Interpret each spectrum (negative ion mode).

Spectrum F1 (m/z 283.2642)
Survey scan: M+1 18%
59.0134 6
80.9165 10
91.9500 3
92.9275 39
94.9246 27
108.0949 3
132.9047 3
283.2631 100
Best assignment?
C18H35O2-; most likely C18H36O2 as [M-H]-. No structure assigned. It comes off at 374 s. Collision energy 35.

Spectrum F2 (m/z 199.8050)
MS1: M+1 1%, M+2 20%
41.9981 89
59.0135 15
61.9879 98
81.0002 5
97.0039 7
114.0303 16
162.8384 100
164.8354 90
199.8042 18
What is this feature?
Likely inorganic or metal-containing ion. (p = 0.80). It comes off at 374 s. Collision energy 35.

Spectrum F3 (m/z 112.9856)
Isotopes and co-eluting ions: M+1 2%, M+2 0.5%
40.0189 1
41.0029 3
68.9954 100 CF3- (loss of CO2)
112.9851 1 C2F3O2- precursor
Annotation?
Tentatively Trifluoroacetic acid, O=C(O)C(F)(F)F or a related isomer (C2HF3O2, [M-H]-). (p = 0.52). It comes off at 375 s. Collision energy 35.
Structure candidates for C2HF3O2 [M-H]-, most likely first: Trifluoroacetic acid, O=C(O)C(F)(F)F: 0.49; something else: 0.51

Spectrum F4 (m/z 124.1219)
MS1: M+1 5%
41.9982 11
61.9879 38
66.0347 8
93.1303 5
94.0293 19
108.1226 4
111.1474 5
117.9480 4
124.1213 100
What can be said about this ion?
No formula scored well. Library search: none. It comes off at 375 s. Collision energy 35.

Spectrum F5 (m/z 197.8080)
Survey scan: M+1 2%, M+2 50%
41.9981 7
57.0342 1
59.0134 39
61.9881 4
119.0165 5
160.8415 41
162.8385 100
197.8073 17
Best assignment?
Likely inorganic or metal-containing ion. (p = 0.80). It comes off at 376 s. Collision energy 35.

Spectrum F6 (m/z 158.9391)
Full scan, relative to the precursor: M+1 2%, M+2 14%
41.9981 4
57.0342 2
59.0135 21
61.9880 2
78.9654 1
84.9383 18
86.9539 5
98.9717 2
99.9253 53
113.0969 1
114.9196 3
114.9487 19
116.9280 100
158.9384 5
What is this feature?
Likely inorganic or metal-containing ion. (p = 0.80). It comes off at 376 s. Collision energy 35.

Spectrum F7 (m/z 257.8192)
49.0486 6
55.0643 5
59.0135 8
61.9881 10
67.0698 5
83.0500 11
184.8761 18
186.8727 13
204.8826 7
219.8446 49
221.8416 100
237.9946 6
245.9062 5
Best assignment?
Likely inorganic or metal-containing ion. (p = 0.80). It comes off at 376 s. Collision energy 35.

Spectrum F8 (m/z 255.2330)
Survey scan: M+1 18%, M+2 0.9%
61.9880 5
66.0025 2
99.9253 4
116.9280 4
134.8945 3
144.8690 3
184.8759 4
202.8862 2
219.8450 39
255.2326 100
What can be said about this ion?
Tentative composition C16H31O2-. It comes off at 376 s. Collision energy 35.

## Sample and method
Source: Homo sapiens
Instrument: Thermo Orbitrap Fusion Lumos Tribrid
Time: day 28 after CAR T infusion
Material: bone marrow serum
Treatment: CD19 CAR T cell therapy
Method: HILIC negative
Clinical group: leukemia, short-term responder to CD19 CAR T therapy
Sample: sample source: Bone marrow serum
Dataset: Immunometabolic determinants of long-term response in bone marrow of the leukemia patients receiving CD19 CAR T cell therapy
